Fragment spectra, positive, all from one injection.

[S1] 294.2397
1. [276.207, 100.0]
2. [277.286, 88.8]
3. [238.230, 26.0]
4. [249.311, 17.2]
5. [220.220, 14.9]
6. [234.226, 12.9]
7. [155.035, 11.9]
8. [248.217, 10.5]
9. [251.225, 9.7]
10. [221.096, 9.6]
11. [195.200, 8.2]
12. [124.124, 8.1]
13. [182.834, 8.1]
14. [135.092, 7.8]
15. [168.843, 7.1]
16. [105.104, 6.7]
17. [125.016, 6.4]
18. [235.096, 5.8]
Ion formula C16H33NNaO2+; adduct and structure open. This ion alone may not settle the call. Eluted at 18.0 min.

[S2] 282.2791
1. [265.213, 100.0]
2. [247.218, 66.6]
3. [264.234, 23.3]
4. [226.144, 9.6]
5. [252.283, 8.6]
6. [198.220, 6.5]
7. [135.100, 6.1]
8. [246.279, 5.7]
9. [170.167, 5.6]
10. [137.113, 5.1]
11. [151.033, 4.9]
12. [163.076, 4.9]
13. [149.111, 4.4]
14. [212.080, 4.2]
Ion formula probably C18H36NO+. A better scan would help confirm this. Much of the strong signal is not assigned to this ion. Eluted at 18.4 min.

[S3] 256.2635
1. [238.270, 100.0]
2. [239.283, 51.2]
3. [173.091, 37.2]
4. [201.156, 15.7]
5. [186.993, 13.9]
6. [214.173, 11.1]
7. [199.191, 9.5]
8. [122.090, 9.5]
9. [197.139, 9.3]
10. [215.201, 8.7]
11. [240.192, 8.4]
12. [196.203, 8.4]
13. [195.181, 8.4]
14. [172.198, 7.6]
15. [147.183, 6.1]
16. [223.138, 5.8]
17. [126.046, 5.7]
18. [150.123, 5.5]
Ion formula probably C16H34NO+. A better scan would help confirm this. Much of the strong signal is not assigned to this ion. Eluted at 18.0 min.

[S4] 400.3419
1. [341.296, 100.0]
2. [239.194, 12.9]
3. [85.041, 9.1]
Ion formula C23H46NO4+; adduct and structure open. A better scan would help confirm this. Eluted at 18.3 min.

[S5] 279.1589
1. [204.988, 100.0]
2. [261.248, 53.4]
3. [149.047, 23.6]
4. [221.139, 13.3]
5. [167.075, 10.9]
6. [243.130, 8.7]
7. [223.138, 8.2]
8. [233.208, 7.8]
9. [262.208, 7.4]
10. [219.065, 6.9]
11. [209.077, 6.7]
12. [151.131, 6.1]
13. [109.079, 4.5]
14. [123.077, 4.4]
Ion formula C16H23O4+; adduct and structure open. A better scan would help confirm this. Much of the strong signal is not assigned to this ion. Eluted at 18.4 min.

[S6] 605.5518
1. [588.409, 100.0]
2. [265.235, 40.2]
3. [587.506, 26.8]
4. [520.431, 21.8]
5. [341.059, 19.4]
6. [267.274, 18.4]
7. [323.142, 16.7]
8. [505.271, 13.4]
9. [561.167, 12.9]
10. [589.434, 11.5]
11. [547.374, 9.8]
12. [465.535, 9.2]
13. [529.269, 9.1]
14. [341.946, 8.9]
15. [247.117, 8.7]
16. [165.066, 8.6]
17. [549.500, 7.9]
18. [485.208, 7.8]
Ion formula C39H73O4+; adduct and structure open. A better scan would help confirm this. Much of the strong signal is not assigned to this ion. Eluted at 17.9 min.

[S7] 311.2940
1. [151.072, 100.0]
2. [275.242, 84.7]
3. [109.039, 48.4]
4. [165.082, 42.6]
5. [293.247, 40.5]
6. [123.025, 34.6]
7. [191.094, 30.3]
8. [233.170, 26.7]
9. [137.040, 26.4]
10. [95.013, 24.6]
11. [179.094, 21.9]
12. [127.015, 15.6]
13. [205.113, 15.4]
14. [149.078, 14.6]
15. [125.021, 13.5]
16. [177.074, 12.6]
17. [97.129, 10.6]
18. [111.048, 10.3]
Ion formula probably C20H39O2+. Much of the strong signal is not assigned to this ion. Eluted at 18.8 min.

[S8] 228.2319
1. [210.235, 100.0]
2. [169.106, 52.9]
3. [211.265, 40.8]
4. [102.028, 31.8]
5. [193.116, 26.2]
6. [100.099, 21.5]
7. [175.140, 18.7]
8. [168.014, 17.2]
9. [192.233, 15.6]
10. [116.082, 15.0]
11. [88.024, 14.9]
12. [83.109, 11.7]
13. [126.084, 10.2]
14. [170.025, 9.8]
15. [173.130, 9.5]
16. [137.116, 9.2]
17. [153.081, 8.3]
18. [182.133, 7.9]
Ion formula probably C14H30NO+. A better scan would help confirm this. Much of the strong signal is not assigned to this ion. Eluted at 18.5 min.

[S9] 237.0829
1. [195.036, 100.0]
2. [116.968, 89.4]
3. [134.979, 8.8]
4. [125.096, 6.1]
Reads as calcium adduct ion (CaC8H21O3S+). Estimated probability 0.93. Eluted at 18.3 min.

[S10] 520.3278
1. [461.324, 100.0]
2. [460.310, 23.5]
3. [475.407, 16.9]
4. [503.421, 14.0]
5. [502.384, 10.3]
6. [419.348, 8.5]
A weak lead: LPC 16:0, C24H50NO7P, [M+Na]+. The selected precursor is its M+2 isotope peak. Estimated probability 0.53. Eluted at 18.9 min.

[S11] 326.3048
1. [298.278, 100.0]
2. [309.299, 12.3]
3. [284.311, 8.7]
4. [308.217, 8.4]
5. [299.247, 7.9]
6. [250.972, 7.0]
Ion formula C20H40NO2+; adduct and structure open. Much of the strong signal is not assigned to this ion. Eluted at 19.1 min.

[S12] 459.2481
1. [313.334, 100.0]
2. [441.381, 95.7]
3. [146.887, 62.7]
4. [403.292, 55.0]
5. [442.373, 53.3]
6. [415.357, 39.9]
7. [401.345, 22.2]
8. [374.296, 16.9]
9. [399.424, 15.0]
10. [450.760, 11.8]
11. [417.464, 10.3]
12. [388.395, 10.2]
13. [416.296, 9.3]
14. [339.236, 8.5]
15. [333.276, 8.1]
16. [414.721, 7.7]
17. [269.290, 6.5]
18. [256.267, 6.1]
Ion formula probably C21H41NaO7P+. A better scan would help confirm this. Much of the strong signal is not assigned to this ion. Eluted at 18.6 min.

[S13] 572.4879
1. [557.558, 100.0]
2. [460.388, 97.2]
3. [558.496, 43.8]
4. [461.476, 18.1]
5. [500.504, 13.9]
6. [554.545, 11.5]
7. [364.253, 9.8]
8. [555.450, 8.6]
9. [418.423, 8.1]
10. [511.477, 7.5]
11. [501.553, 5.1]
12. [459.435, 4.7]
Ion formula probably C33H66NO6+. A better scan would help confirm this. Eluted at 18.6 min.

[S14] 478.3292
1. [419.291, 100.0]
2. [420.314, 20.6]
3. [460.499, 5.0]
Ion formula C24H49NO6P+; adduct and structure open. Likely class: Glycerophospholipids. A better scan would help confirm this. Estimated probability 0.90. Eluted at 18.7 min.
Peak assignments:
419.291 C22H44O5P+ (C2H5NO lost)

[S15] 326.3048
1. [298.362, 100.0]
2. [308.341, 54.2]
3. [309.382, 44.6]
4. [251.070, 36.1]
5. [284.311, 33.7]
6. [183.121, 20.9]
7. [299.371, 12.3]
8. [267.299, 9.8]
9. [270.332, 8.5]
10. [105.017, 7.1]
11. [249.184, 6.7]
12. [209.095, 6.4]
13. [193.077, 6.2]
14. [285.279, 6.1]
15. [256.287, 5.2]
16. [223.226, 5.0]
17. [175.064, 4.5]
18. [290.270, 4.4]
Ion formula probably C20H40NO2+. Much of the strong signal is not assigned to this ion. Eluted at 18.1 min.

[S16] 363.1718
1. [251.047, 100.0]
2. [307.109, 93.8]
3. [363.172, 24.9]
C20H28O4P+; most likely C20H27O4P as [M+H]+. No structure assigned. Likely class: Organic phosphoric acids and derivatives. Estimated probability 0.72. Eluted at 19.3 min.
Peak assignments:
251.047 C12H12O4P+ (C8H16 lost)
307.109 C16H20O4P+ (C4H8 lost)
363.172 precursor
Chance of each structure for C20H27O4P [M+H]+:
0.28 bis(4-tert-butylphenyl) hydrogen phosphate, CC(C)(C)c1ccc(OP(=O)(O)Oc2ccc(C(C)(C)C)cc2)cc1
0.08 bis(2-tert-butylphenyl) hydrogen phosphate, CC(C)(C)c1ccccc1OP(=O)(O)Oc1ccccc1C(C)(C)C
0.64 other

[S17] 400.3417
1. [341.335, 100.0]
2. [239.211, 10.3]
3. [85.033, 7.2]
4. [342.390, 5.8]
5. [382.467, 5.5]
Ion formula C23H46NO4+; adduct and structure open. A better scan would help confirm this. Much of the strong signal is not assigned to this ion. Eluted at 19.2 min.

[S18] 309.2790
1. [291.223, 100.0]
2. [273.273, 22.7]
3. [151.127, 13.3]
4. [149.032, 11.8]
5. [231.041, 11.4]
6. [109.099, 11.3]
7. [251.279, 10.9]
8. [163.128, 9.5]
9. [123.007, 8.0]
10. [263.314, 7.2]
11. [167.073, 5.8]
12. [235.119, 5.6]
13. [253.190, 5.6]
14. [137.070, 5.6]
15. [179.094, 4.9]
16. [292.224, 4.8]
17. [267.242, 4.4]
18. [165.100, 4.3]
Ion formula C20H37O2+; adduct and structure open. A better scan would help confirm this. Much of the strong signal is not assigned to this ion. Eluted at 18.2 min.

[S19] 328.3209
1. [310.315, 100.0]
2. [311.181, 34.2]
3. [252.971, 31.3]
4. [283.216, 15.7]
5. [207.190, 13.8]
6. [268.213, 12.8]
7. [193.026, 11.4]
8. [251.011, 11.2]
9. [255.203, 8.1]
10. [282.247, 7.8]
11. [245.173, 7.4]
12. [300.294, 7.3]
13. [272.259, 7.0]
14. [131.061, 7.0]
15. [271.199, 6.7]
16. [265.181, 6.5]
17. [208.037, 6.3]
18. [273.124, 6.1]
Ion formula probably C20H42NO2+. Eluted at 18.5 min.

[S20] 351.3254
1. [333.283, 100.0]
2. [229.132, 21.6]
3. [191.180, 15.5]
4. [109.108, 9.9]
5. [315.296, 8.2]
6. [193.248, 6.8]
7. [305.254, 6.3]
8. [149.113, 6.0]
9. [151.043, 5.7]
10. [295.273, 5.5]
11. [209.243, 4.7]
Ion formula probably C23H43O2+. A better scan would help confirm this. Much of the strong signal is not assigned to this ion. Eluted at 17.9 min.

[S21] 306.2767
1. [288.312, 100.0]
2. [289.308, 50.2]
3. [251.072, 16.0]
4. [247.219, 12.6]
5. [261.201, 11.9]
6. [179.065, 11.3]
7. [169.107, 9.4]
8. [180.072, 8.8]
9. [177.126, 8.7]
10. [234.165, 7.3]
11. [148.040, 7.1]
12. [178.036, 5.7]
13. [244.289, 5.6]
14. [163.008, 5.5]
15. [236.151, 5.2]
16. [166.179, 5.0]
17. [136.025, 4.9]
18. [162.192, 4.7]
Ion formula probably C18H37NNaO+. This ion alone may not settle the call. Much of the strong signal is not assigned to this ion. Eluted at 18.4 min.

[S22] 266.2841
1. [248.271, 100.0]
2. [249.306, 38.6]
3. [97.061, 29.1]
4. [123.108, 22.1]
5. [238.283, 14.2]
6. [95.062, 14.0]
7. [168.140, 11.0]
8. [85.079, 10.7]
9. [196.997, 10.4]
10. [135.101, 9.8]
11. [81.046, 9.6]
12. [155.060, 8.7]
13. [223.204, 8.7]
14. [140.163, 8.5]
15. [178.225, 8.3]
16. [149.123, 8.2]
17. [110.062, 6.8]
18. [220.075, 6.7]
Ion formula probably C18H36N+. A better scan would help confirm this. Eluted at 18.3 min.

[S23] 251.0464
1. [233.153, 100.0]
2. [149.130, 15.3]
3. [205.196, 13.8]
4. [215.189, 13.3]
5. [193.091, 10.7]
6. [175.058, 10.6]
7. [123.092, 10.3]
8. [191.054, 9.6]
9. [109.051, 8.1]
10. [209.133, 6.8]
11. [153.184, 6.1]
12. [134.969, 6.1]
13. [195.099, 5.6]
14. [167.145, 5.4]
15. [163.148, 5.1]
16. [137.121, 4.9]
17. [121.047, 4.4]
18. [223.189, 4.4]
Not annotated. Eluted at 18.8 min.

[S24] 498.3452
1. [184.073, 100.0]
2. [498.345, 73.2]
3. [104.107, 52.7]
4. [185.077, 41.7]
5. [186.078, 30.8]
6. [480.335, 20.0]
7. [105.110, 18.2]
Ion formula probably C24H51NO7P+. The selected precursor is its M+2 isotope peak. Estimated probability 0.86. Eluted at 18.5 min.

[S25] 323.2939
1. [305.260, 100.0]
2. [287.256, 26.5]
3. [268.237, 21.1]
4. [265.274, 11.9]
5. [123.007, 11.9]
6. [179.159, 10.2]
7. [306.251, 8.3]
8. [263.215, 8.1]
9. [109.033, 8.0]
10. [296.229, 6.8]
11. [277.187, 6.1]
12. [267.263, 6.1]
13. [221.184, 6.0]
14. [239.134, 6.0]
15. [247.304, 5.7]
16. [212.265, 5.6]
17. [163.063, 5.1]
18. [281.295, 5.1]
Ion formula probably C21H39O2+. A better scan would help confirm this. Much of the strong signal is not assigned to this ion. Eluted at 18.2 min.

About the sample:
Source: Homo sapiens
MS platform: LTQ Orbitrap Velos
Study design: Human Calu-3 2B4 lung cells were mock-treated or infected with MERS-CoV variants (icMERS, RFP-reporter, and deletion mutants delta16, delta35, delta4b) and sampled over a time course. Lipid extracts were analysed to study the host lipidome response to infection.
Time: 0 hours
Treatment: MERS-CoV delta16 mutant infection
Material: Calu-3 2B4 cells
Method: lipidomics, positive mode
Dataset: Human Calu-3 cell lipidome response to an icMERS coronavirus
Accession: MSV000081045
